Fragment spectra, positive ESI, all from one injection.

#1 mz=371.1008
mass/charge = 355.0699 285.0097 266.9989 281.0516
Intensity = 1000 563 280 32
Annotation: Likely siloxane background ion. (p = 0.95). Retention 513 s.

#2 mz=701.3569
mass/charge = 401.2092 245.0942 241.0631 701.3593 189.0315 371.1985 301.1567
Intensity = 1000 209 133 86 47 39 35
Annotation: Best ion formula, uncertain: C35H59O10P2+. (p = 0.75). Retention 510 s.
Annotated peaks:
701.3593 = C35H59O10P2+ (precursor)
401.2092 = C20H34O6P+
245.0942 = C11H18O4P+
241.0631 = C11H14O4P+
189.0315 = C7H10O4P+

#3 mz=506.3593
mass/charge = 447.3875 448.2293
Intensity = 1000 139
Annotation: Best ion formula, uncertain: C26H53NO6P+. Retention 543 s.

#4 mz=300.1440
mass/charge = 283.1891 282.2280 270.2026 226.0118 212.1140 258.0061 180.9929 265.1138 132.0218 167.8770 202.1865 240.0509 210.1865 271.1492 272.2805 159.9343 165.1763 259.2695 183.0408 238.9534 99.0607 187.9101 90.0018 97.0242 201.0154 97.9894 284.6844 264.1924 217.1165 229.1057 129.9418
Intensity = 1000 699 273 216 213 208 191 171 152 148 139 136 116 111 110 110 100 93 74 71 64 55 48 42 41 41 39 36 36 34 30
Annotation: Best ion formula, uncertain: C15H18N5O2+. A better scan would help confirm this. Much of the strong signal is not assigned to this ion. Retention 540 s.

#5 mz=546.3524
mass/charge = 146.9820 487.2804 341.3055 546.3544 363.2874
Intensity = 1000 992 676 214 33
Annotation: Probably LPC 18:0, C26H54NO7P, as [M+Na]+. (p = 0.74). Retention 521 s.
Annotated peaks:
546.3544 = C26H54NNaO7P+ (precursor)
487.2804 = C23H45NaO7P+ loss of C3H9N
341.3055 = C21H41O3+
146.9820 = C2H5NaO4P+

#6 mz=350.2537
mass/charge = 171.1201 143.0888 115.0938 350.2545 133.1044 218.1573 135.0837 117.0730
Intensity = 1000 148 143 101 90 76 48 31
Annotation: Tentative formulas, best first: C18H40NOS2+ 0.21. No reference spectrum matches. Retention 536 s.

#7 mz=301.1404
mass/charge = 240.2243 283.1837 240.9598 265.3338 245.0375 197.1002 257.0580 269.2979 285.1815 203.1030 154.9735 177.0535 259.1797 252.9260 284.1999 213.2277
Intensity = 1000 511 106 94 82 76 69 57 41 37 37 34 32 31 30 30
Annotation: Ion formula C16H22NaO4+; adduct and structure open. This ion alone may not settle the call. Much of the strong signal is not assigned to this ion. Retention 503 s.

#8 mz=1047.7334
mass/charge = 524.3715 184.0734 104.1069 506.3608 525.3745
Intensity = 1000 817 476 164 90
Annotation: Ion formula C52H109N2O14P2+; adduct and structure open. Class: Glycerophospholipids. (p = 0.99). Retention 544 s.
Annotated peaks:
184.0734 = C5H15NO4P+
104.1069 = C5H14NO+

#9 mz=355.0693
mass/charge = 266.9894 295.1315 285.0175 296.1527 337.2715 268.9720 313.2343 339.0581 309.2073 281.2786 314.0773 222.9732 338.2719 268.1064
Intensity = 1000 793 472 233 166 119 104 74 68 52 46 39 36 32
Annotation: Likely siloxane background ion. A better scan would help confirm this. (p = 0.93). Retention 524 s.

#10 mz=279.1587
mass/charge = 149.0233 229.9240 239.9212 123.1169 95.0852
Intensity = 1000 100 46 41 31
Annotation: [M+H]+ of C16H22O4; a weak lead is Dibutyl phthalate, CCCCOC(=O)c1ccccc1C(=O)OCCCC or something close to it. (p = 0.51). Retention 508 s.
Possible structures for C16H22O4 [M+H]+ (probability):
Dibutyl phthalate, CCCCOC(=O)c1ccccc1C(=O)OCCCC: 51%
Diisobutyl phthalate, CC(C)COC(=O)c1ccccc1C(=O)OCC(C)C: 7%
MEHP, CCCCC(CC)COC(=O)c1ccccc1C(=O)O: 5%
not listed: 37%
Annotated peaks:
149.0233 = C8H5O3+ loss of C8H18O
123.1169 = C9H15+ loss of C7H8O4

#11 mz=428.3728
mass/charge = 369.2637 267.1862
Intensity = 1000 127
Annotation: Best ion formula, uncertain: C25H50NO4+. A better scan would help confirm this. Much of the strong signal is not assigned to this ion. Retention 522 s.

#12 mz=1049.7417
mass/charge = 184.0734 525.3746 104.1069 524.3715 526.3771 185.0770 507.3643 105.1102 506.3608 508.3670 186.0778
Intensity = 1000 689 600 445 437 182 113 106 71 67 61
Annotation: Best ion formula, uncertain: C52H109N2O14P2+. The selected precursor is its M+2 isotope peak. Retention 545 s.

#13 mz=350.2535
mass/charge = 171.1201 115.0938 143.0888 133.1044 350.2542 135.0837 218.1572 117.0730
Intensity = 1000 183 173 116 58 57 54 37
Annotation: Tentative formulas, best first: C18H40NOS2+ 0.13. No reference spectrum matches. Retention 511 s.

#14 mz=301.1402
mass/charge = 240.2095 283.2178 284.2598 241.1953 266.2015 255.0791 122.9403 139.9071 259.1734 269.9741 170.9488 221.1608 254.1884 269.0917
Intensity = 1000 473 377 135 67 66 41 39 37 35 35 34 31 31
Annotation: Ion formula C16H22NaO4+; adduct and structure open. A better scan would help confirm this. Much of the strong signal is not assigned to this ion. Retention 528 s.

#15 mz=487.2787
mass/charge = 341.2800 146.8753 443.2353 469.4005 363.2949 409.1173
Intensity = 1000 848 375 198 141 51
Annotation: Best ion formula, uncertain: C23H45NaO7P+. A better scan would help confirm this. Retention 548 s.

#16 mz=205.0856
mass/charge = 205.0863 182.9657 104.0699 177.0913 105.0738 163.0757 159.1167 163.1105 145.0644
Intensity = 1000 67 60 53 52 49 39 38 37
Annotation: Best ion formula, uncertain: C12H13O3+. A better scan would help confirm this. Retention 532 s.

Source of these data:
Organism or sample type: Homo sapiens
MS platform: LTQ Velos ETD
Sample: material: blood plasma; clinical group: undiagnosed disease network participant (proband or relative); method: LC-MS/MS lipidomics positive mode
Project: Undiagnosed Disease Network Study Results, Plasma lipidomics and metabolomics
